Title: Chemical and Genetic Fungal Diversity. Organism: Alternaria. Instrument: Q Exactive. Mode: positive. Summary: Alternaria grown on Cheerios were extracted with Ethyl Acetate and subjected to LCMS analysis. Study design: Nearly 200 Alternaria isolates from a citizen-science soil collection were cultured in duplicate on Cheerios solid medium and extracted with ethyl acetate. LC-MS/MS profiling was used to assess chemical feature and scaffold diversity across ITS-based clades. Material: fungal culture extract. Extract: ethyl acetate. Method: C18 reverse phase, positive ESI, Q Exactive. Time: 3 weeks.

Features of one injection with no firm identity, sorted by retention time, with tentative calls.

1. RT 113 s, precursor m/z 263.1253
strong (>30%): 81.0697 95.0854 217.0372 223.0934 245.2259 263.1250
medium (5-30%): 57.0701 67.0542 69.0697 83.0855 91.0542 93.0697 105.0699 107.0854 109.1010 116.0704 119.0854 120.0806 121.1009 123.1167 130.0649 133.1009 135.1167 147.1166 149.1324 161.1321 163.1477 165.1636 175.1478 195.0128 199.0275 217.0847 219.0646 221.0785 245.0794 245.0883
Precursor loses C3H6 to 221.0785, C2H6O to 217.0847. By mass alone: 109.1010 C8H13+, 95.0854 C7H11+, 81.0697 C6H9+. No confident formula. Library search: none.

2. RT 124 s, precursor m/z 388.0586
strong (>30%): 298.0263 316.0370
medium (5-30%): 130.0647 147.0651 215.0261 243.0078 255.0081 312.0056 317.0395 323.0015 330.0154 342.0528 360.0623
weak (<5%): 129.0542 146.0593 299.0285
Precursor loses CH2O2 to 342.0528. By mass alone: 147.0651 C6H11O4+, 130.0647 C9H8N+. Candidate ion formulas, none certain: C19H15ClNO6+ (score 0.11, explains 79%). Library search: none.

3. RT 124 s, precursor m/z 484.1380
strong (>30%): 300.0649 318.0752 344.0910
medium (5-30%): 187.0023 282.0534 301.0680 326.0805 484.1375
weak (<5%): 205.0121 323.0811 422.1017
Candidate ion formulas, none certain: C20H26N3O9S+ (score 0.16, explains 97%). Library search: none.

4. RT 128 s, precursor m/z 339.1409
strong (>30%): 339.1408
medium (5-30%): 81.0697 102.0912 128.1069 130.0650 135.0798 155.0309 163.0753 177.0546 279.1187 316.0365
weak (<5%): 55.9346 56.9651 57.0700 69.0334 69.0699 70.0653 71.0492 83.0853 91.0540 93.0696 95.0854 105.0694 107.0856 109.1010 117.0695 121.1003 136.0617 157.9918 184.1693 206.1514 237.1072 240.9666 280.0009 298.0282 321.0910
Precursor loses C8H13NO5 to 136.0617. By mass alone: 130.0650 C9H8N+, 128.1069 C7H14NO+, 102.0912 C5H12NO+. Commonly read as 130.0650 (indole methylene), though other structures fit. No confident formula. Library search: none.

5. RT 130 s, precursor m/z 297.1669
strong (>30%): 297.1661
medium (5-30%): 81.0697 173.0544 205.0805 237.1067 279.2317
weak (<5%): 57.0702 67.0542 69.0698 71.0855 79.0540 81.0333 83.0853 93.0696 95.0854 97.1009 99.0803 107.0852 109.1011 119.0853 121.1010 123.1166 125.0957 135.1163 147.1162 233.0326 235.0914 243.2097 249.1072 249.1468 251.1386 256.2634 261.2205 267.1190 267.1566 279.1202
Precursor loses CH2O to 267.1566. Ion formula probably C14H26NaO5+. Another ion of the same compound would help confirm this.

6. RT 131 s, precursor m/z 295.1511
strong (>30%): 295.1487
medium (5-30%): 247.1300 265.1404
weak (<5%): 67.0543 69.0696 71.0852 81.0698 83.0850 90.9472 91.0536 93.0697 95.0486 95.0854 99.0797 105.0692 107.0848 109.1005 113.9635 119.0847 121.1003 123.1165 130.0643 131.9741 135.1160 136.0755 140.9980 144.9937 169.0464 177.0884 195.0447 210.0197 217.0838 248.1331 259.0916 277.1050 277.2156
Precursor loses CH2O to 265.1404. By mass alone: 136.0755 C8H10NO+, 93.0697 C7H9+, 81.0698 C6H9+. No confident formula. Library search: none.

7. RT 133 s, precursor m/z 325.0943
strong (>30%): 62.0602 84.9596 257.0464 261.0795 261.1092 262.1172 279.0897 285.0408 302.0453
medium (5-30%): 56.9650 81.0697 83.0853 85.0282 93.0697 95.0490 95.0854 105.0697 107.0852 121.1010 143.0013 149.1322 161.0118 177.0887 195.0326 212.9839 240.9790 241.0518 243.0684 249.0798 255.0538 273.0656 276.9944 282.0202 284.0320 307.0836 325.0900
Precursor loses CH2O2 to 279.0897, CH2O2 + H2O to 261.0795. By mass alone: 105.0697 C8H9+, 81.0697 C6H9+, 62.0602 C2H8NO+. No confident formula. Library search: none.

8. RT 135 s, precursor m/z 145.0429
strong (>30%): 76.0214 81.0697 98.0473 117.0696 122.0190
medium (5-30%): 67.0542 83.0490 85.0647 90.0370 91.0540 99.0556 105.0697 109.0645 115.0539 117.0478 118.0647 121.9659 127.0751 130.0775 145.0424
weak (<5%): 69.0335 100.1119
Precursor loses CO to 117.0478. Ion C5H9N2OS+, likely [M+H]+ of C5H8N2OS; structure open. (p = 0.80).
Possible structures for C5H8N2OS [M+H]+ (probability): 1-methylsulfanyl-4,6-dihydropyrimidin-5-one, CSN1C=NCC(=O)C1, p=0.15; not listed, p=0.85

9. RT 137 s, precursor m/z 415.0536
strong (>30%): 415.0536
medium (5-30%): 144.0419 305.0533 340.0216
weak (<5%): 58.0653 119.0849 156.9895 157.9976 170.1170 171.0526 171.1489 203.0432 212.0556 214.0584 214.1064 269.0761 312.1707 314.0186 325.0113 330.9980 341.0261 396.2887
Precursor loses C2H5NO2 to 340.0216. By mass alone: 170.1170 C9H16NO2+, 119.0849 C9H11+, 58.0653 C3H8N+. No confident formula. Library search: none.

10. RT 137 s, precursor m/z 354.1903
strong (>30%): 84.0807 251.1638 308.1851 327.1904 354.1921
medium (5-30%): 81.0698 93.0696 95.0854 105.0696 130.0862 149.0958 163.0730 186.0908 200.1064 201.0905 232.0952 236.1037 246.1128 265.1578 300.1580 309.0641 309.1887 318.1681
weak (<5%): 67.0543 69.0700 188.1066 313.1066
Precursor loses CH2O2 to 308.1851. Ion formula probably C18H28NO6+. (p = 0.66)

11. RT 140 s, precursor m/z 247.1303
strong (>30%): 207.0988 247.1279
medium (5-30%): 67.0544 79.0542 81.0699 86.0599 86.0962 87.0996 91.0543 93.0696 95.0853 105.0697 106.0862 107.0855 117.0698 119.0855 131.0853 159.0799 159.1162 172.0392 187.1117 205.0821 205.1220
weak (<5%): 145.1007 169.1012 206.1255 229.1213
By mass alone: 159.1162 C12H15+, 106.0862 C4H12NO2+, 86.0962 C5H12N+. Commonly read as 86.0962 (leucine or isoleucine immonium), though other structures fit. No confident formula. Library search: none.

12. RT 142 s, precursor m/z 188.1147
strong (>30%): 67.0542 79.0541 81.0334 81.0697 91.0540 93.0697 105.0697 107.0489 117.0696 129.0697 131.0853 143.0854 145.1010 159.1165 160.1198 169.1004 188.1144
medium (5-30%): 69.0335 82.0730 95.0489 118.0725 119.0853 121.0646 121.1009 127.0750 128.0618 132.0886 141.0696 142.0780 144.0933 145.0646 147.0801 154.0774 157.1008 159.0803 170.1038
Ion formula C13H15O+; adduct and structure open. What was isolated is the M+1 isotope of that ion. (p = 0.94)

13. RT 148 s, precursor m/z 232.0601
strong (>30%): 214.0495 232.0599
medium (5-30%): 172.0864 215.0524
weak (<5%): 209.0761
Precursor loses H2O to 214.0495. Ion formula probably C12H10NO4+. (p = 0.65)

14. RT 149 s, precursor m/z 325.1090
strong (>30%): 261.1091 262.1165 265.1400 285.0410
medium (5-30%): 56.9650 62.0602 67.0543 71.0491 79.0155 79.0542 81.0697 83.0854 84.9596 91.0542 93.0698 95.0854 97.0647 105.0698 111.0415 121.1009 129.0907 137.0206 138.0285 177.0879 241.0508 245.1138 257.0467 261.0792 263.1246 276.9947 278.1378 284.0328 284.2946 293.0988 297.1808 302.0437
Precursor loses C5H8 to 257.0467. By mass alone: 93.0698 C7H9+, 81.0697 C6H9+, 62.0602 C2H8NO+. No confident formula. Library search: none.

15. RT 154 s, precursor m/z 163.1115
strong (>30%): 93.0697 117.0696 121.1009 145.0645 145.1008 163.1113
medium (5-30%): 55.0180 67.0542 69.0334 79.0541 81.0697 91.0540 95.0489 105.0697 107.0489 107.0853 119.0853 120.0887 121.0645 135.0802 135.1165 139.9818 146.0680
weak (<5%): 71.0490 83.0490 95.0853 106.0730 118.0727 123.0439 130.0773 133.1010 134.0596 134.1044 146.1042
Precursor loses H2O to 145.1008, CO to 135.1165, C2H4 to 135.0802, C2H6O to 117.0696. Ion formula C11H15O+; adduct and structure open. (p = 1.00)
